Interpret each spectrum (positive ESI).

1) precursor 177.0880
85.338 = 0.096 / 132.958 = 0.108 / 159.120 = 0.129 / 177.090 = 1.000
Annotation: The ion is C9H14NaO2+. This ion alone may not settle the call. Retention time: 4.3 min.

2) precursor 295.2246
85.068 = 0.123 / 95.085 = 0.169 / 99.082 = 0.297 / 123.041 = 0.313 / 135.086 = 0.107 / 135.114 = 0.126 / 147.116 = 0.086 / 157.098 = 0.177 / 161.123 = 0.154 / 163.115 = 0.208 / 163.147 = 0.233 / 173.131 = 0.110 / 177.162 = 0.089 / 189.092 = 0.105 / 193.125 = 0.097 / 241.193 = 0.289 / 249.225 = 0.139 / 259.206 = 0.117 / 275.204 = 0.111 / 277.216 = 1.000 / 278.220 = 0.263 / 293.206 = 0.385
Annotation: Tentative formulas, best first: C16H32NaO3+ (score 0.10, explains 68%). Losses from the precursor: H2O to 277.216, 2 H2O to 259.206, 3 H2O to 241.193. Low-mass fragments fit 99.082 C6H11O+. Retention time: 4.3 min.

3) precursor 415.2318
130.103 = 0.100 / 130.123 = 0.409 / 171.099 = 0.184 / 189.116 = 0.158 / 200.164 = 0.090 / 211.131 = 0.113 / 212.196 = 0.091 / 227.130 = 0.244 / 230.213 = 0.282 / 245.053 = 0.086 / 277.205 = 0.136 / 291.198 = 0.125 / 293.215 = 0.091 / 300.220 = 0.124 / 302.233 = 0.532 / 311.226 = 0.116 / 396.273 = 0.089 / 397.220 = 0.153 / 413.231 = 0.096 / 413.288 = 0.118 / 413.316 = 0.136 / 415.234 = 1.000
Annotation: Tentative formulas, best first: C22H31N4O4+ (score 0.13, explains 75%). Losses from the precursor: H2O to 397.220. Retention time: 4.3 min.

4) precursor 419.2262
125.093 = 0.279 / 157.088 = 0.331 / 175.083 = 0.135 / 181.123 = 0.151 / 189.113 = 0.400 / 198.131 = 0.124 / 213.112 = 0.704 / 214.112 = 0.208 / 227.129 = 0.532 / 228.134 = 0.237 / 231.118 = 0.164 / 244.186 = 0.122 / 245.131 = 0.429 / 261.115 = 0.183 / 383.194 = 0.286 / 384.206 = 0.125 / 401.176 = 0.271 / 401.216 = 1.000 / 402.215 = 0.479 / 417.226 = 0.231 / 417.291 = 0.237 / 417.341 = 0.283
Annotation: Tentative formulas, best first: C21H31N4O5+ (score 0.14, explains 68%). Losses from the precursor: H2O to 401.216. Retention time: 4.1 min.

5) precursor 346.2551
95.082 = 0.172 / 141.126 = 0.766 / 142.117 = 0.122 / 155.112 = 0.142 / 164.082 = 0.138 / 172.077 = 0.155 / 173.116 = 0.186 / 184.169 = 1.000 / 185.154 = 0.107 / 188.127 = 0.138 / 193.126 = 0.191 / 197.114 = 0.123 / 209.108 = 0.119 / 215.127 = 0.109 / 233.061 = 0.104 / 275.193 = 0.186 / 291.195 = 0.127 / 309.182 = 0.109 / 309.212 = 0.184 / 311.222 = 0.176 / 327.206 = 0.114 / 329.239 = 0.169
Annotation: Tentative formulas, best first: C18H36NO5+ (score 0.15, explains 48%). Losses from the precursor: H2O + NH3 to 311.222. Retention time: 4.3 min.

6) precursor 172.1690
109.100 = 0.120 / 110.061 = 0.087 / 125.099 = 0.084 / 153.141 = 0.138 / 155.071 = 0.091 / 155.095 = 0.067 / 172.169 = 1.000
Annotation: Ion formula probably C10H22NO+. This scan alone may not settle the call. Retention time: 4.3 min.

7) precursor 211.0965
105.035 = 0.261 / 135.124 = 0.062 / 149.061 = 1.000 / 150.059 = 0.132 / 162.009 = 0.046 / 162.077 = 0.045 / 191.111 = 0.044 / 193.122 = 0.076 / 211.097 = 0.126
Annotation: [M+H]+ of C11H14O4, probably 2-(2-Hydroxyethoxy)ethyl benzoate, O=C(OCCOCCO)c1ccccc1. This scan alone may not settle the call. Retention time: 3.9 min.
Possible structures for C11H14O4 [M+H]+ (probability): 2-(2-Hydroxyethoxy)ethyl benzoate, O=C(OCCOCCO)c1ccccc1 76%; something else 24%
Peaks: 105.035 C7H5O+ benzoyl; 149.061 C9H9O2+ (piece *CCOC(=O)c1ccccc1); 211.097 precursor

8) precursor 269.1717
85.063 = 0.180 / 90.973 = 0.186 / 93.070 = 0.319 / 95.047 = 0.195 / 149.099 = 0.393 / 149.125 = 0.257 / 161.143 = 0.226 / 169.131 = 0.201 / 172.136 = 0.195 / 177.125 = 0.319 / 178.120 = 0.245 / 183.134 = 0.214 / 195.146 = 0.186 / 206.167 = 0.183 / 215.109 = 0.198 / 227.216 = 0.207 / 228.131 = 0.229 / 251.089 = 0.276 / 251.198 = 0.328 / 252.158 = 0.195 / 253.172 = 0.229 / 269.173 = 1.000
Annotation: Ion formula probably C15H25O4+. This scan alone may not settle the call. Much of the strong signal is not assigned to this ion. Retention time: 4.0 min.

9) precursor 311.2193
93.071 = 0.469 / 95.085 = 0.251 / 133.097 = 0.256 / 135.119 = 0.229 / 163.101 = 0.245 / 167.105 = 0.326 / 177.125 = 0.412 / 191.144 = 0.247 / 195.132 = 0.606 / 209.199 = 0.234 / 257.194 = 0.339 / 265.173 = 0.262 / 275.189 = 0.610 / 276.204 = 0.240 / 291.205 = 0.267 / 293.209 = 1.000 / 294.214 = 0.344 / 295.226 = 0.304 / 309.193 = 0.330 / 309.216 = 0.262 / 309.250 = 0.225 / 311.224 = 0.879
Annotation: The ion is C18H31O4+. This scan alone may not settle the call. Much of the strong signal is not assigned to this ion. Retention time: 4.3 min.

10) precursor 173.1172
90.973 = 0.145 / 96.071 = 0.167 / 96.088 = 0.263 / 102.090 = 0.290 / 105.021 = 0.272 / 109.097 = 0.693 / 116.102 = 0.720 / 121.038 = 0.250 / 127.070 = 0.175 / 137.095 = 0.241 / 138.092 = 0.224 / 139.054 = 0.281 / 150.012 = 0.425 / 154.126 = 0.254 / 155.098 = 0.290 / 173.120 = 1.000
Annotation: Ion formula probably C9H17O3+. This scan alone may not settle the call. Retention time: 4.2 min.

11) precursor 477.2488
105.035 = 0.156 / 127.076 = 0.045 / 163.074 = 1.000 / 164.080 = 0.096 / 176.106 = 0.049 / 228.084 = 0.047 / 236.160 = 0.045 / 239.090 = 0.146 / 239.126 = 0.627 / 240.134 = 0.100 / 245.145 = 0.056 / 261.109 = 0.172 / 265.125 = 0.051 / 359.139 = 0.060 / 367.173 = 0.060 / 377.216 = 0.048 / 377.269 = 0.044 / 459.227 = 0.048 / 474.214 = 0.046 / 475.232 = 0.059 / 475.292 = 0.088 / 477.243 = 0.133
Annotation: C26H37O8+; most likely C13H18O4 as [2M+H]+. No structure assigned. This ion alone may not settle the call. Retention time: 4.0 min.
Peaks: 105.035 C7H5O+; 127.076 C7H11O2+; 163.074 C10H11O2+; 239.090 C12H15O5+; 239.126 C13H19O4+; 261.109 C15H17O4+; 367.173 C19H27O7+; 377.216 C18H33O8+; 377.269 C23H37O4+; 477.243 precursor

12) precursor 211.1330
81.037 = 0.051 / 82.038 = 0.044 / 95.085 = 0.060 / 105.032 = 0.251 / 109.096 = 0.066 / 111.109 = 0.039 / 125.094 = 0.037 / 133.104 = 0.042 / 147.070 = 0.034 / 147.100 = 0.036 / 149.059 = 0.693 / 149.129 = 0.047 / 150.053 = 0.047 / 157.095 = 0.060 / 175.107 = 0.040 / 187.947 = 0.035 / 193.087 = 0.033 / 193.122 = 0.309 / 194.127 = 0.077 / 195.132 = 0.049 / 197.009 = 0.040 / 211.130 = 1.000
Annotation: Ion formula probably C12H19O3+. Retention time: 4.4 min.
Peaks: 95.085 C7H11+; 105.032 C7H5O+; 149.059 C9H9O2+; 193.122 C12H17O2+

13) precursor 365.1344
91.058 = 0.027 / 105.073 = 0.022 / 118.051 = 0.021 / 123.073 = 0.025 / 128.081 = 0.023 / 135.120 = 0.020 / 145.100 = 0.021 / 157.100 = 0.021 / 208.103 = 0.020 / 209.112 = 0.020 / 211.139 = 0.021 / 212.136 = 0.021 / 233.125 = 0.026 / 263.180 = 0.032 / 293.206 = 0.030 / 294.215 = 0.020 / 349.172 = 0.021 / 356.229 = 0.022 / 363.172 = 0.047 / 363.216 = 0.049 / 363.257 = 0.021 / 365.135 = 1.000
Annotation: The ion is C20H22NaO5+. This ion alone may not settle the call. Retention time: 4.0 min.

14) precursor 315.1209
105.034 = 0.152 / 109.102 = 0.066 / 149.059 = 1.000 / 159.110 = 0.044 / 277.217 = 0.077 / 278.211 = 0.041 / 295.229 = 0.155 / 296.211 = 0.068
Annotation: Tentatively Diethylene glycol dibenzoate, O=C(OCCOCCOC(=O)c1ccccc1)c1ccccc1 or a related isomer (C18H18O5, [M+H]+). Retention time: 4.1 min.
Possible structures for C18H18O5 [M+H]+ (probability): Diethylene glycol dibenzoate, O=C(OCCOCCOC(=O)c1ccccc1)c1ccccc1 43%; something else 57%
Peaks: 105.034 C7H5O+; 109.102 C8H13+; 149.059 C9H9O2+

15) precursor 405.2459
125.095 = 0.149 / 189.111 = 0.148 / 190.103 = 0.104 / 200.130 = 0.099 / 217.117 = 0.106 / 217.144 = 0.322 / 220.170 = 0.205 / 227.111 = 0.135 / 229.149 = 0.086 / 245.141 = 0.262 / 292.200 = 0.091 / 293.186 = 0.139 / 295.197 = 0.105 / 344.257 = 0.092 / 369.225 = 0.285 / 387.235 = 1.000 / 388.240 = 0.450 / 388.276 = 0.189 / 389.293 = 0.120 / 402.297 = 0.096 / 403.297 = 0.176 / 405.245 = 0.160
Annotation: Ion formula probably C20H37O8+. Retention time: 4.2 min.
Peaks: 125.095 C8H13O+; 189.111 C9H17O4+; 217.144 C11H21O4+; 227.111 C8H19O7+; 369.225 C20H33O6+; 387.235 C20H35O7+; 405.245 precursor

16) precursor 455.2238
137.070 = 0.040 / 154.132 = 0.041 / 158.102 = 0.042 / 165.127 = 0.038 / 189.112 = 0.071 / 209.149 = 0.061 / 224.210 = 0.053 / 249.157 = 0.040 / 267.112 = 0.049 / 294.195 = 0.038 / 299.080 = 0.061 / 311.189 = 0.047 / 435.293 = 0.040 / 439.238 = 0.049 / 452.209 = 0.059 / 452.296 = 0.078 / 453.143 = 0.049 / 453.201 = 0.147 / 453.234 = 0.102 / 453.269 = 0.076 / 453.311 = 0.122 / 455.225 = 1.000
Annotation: The ion is C21H36NaO9+. This scan alone may not settle the call. Retention time: 4.3 min.

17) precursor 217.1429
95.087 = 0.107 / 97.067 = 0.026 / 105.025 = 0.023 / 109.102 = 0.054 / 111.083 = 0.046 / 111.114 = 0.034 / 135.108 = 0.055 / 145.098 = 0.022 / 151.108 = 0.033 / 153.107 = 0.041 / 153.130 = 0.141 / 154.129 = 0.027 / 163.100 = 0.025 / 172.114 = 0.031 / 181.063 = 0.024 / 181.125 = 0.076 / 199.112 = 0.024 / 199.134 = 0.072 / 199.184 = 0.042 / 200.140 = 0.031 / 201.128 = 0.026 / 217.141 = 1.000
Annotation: Ion formula probably C11H21O4+. Retention time: 3.9 min.

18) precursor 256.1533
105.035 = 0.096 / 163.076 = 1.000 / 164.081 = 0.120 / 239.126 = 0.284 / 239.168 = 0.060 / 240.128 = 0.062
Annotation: C13H22NO4+; most likely C13H18O4 as [M+NH4]+. No structure assigned. Class: Benzene and substituted derivatives. This scan alone may not settle the call. Retention time: 4.0 min.
Peaks: 105.035 C7H5O+; 163.076 C10H11O2+; 239.126 C13H19O4+

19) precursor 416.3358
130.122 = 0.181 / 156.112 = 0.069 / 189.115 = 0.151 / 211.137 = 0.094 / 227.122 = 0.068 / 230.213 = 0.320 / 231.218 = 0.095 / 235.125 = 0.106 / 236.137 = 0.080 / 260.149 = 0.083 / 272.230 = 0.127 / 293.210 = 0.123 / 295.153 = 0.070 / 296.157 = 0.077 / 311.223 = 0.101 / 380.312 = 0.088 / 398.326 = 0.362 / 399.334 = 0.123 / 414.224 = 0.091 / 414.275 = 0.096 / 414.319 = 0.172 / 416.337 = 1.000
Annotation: Ion formula probably C23H46NO5+. Retention time: 4.2 min.

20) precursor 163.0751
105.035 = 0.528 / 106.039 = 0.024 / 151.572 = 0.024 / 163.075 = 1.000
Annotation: The ion is C10H11O2+. Retention time: 4.0 min.
Possible structures (probability): Allyl benzoate, C=CCOC(=O)c1ccccc1 as [M+H]+ 23%; Benzoylacetone, CC(=O)CC(=O)c1ccccc1 as [M+H]+ 11%; 3-hydroxypropyl benzoate, O=C(OCCCO)c1ccccc1 as [M+H-H2O]+ 6%; something else 60%
Peaks: 105.035 C7H5O+; 163.075 precursor

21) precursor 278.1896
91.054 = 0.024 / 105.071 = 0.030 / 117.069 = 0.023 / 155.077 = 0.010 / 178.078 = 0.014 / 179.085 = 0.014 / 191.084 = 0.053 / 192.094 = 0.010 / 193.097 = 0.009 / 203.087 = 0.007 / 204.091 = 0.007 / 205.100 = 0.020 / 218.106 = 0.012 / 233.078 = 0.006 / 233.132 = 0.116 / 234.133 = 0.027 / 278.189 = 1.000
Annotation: The ion is C20H24N+. This scan alone may not settle the call. Retention time: 4.1 min.
Peaks: 91.054 C7H7+; 105.071 C8H9+; 117.069 C9H9+; 179.085 C14H11+; 191.084 C15H11+; 205.100 C16H13+; 233.132 C18H17+; 278.189 precursor

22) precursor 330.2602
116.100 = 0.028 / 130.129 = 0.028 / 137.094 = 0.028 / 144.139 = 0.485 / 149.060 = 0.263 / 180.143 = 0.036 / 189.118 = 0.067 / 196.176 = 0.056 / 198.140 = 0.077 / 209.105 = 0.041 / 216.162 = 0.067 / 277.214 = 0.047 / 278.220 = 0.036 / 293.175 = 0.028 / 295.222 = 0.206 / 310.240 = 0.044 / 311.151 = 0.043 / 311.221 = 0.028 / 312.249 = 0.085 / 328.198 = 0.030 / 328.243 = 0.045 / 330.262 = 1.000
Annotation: Ion formula probably C18H36NO4+. This scan alone may not settle the call. Retention time: 3.9 min.
Peaks: 144.139 C8H18NO+; 149.060 C9H9O2+; 216.162 C11H22NO3+; 277.214 C18H29O2+; 330.262 precursor

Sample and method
Source given for the study: environmental samples
MS platform: maXis
Study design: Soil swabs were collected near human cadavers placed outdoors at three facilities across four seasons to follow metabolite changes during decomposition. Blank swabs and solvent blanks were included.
Sample: method: reverse phase C18, positive ESI, maXis II; treatment: cadaver decomposition; setting: semi-arid steppe facility; material: soil swab near human cadaver
Dataset: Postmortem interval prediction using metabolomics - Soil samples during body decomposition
